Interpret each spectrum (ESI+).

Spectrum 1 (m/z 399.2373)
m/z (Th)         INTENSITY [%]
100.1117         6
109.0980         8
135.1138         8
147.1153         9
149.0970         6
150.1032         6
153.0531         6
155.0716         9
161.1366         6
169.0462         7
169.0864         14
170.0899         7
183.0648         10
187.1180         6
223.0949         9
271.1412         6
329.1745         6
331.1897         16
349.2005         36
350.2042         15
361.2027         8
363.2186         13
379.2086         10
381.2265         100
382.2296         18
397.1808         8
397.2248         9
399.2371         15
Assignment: Tentative composition C21H35O7+. (p = 0.85). Observed at 169 s.
Peak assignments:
149.0970 C10H13O+
169.0864 C9H13O3+
183.0648 C9H11O4+
223.0949 C12H15O4+
329.1745 C20H25O4+ loss of CH10O3
331.1897 C20H27O4+ loss of CH8O3
349.2005 C20H29O5+ loss of CH6O2
363.2186 C21H31O5+ loss of 2 H2O
381.2265 C21H33O6+ loss of H2O
399.2371 precursor

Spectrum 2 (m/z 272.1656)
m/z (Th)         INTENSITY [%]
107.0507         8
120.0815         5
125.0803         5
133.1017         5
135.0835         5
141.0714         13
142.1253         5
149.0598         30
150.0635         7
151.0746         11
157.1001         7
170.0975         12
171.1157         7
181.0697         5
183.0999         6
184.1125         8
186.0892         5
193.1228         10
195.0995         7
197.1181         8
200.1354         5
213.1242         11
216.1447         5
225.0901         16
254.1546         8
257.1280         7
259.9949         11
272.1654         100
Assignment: C17H22NO2+; most likely C17H21NO2 as [M+H]+. No structure assigned. Observed at 173 s.

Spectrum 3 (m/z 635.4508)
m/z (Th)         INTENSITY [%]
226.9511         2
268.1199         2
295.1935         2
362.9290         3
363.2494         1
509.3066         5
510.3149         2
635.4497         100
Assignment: Tentative composition C35H64NaO8+. (p = 0.52). Observed at 61 s.
Peak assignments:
363.2494 C20H36NaO4+
509.3066 C26H46NaO8+
635.4497 precursor

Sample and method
Organism or sample type: Cyanobacteria
Instrument: maXis
Study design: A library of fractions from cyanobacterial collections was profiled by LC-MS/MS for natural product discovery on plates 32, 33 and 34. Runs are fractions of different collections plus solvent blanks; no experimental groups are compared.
Study: Cyanobacteria Plate 32 33 34
